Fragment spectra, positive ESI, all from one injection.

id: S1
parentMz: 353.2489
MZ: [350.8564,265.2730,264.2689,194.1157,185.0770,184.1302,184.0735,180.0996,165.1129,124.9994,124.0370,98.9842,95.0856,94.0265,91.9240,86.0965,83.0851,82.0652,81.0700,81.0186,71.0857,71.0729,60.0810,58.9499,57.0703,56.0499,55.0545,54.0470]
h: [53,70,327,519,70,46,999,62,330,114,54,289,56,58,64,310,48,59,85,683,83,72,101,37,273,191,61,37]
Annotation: By mass alone: 95.0856 C7H11+, 86.0965 C5H12N+, 82.0652 C5H8N+, 81.0700 C6H9+, 71.0857 C5H11+, 60.0810 C3H10N+, 57.0703 C4H9+, 56.0499 C3H6N+, 55.0545 C4H7+. Elutes at 14.2 min.

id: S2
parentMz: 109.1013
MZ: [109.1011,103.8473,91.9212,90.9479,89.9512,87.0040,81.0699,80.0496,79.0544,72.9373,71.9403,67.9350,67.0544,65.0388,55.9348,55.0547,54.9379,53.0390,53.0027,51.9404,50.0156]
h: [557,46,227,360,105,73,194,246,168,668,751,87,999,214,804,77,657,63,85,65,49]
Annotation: Composition C8H13+; not identified further. Possibly formed in the source. Much of the strong signal is not assigned to this ion. Elutes at 13.0 min.

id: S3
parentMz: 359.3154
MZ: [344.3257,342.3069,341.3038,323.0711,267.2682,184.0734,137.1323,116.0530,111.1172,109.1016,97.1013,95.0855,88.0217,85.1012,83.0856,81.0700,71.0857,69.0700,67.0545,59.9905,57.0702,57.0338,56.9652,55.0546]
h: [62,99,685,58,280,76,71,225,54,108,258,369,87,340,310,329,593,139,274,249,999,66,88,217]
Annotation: Likely the lipid MG 18:0 (C21H42O4, [M+H]+). Elutes at 12.4 min.
Fragment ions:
  267.2682: C18H35O+ (loss of C3H8O3)
  137.1323: C10H17+
  111.1172: C8H15+
  109.1016: C8H13+
  97.1013: C7H13+
  95.0855: C7H11+
  85.1012: C6H13+
  83.0856: C6H11+
  81.0700: C6H9+
  71.0857: C5H11+
  69.0700: C5H9+
  67.0545: C5H7+
  57.0702: C4H9+
  57.0338: C3H5O+
  55.0546: C4H7+

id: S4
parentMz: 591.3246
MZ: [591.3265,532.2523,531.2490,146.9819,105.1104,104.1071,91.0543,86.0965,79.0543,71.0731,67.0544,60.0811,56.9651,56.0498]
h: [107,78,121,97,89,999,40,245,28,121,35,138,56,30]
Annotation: A weak lead: LPC 22:6, C30H50NO7P, [M+Na]+. The selected precursor is its M+1 isotope peak. Elutes at 12.7 min.

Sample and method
Organism or sample type: Homo sapiens
Mass spectrometer: Q Exactive
Clinical group: first episode psychosis
Material: plasma
Data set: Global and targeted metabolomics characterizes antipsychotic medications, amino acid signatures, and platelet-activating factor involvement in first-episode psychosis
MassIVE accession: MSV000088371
